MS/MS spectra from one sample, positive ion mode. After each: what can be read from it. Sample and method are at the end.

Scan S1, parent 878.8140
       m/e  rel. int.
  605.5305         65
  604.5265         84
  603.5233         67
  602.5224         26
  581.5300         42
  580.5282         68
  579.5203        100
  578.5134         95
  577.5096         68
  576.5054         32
Ion formula probably C55H108NO6+. The call may need more than this one scan. Observed at 10.5 min.

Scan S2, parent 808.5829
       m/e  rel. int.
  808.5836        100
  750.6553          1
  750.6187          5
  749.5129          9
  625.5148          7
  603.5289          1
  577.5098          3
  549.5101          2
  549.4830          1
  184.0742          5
Probably PC 38:5, C46H82NO8P, as [M+H]+. Confidence 0.73. Observed at 9.5 min.
Assigned peaks: 184.0742: C5H15NO4P+ | 749.5129: C43H74O8P+ (loss of C3H9N) | 808.5836: precursor

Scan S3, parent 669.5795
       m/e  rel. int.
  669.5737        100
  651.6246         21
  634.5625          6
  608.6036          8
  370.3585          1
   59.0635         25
Likely inorganic or metal-containing ion. Confidence 0.65. Observed at 8.3 min.

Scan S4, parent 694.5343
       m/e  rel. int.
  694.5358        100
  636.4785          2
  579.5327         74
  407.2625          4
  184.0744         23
Ion formula probably C37H77NO8P+. Observed at 5.5 min.

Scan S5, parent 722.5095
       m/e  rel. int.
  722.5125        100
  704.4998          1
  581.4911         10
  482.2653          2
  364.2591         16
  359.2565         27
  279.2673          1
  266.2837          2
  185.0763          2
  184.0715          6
Ion formula C41H73NO7P+; adduct and structure open. Observed at 6.4 min.

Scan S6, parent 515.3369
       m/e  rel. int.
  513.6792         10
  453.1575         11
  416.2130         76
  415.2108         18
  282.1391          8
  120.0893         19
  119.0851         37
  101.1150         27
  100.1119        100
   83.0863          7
Fragments with one fitting formula: 119.0851 C9H11+, 100.1119 C6H14N+, 83.0863 C6H11+. Observed at 0.7 min.

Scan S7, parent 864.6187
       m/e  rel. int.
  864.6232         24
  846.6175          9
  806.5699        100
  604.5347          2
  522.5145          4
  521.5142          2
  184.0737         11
Ion formula probably C46H88NO13+. What was isolated is the M+2 isotope of that ion. Observed at 5.9 min.

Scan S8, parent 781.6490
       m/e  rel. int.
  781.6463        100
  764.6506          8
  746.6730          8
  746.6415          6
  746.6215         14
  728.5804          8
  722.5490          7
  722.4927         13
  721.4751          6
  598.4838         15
No confident match or formula. Observed at 9.2 min.

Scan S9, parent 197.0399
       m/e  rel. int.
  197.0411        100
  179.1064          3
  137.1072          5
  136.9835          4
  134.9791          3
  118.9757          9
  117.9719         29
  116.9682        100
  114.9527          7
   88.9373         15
Likely inorganic or metal-containing ion. Confidence 0.80. Observed at 15.9 min.

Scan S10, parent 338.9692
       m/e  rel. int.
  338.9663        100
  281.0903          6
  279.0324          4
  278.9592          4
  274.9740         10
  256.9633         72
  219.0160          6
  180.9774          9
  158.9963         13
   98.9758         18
Likely inorganic or metal-containing ion. Confidence 0.80. Observed at 17.7 min.

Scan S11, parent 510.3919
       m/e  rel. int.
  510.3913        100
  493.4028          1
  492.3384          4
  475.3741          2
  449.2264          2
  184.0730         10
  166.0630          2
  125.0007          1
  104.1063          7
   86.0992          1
Ion formula probably C26H57NO6P+. Another ion of the same compound would help confirm this. Confidence 0.68. Observed at 3.0 min.
Assigned peaks: 104.1063: C5H14NO+ | 125.0007: C2H6O4P+ | 166.0630: C5H13NO3P+ | 184.0730: C5H15NO4P+ | 510.3913: precursor

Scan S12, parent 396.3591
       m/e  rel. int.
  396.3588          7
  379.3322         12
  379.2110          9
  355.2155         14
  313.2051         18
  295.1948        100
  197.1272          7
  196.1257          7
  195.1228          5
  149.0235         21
Ion formula probably C21H48NO5+. What was isolated is the M+2 isotope of that ion. Observed at 2.3 min.

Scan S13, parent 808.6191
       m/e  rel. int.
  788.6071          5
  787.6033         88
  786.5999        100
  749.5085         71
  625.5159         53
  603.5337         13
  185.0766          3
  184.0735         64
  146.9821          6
Ion formula probably C45H88NNaO7P+. Another ion of the same compound would help confirm this. Observed at 7.1 min.

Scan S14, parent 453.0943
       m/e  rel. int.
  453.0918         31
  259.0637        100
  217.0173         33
Candidate ion formulas, none certain: C19H21N2O9S+, score 0.10. Observed at 15.2 min.

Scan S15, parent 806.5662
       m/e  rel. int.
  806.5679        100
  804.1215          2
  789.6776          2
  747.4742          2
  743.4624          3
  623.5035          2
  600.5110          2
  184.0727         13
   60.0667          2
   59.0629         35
Ion formula probably C46H81NO8P+. Observed at 9.6 min.

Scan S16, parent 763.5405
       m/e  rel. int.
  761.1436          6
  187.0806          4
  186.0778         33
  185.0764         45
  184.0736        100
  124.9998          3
Ion formula probably C44H77NO7P+. What was isolated is the M+1 isotope of that ion. Confidence 0.54. Observed at 6.8 min.

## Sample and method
Source: Homo sapiens
Material: fasted plasma
Clinical group: bipolar disorder (type I)
Method: positive mode QTOF
Data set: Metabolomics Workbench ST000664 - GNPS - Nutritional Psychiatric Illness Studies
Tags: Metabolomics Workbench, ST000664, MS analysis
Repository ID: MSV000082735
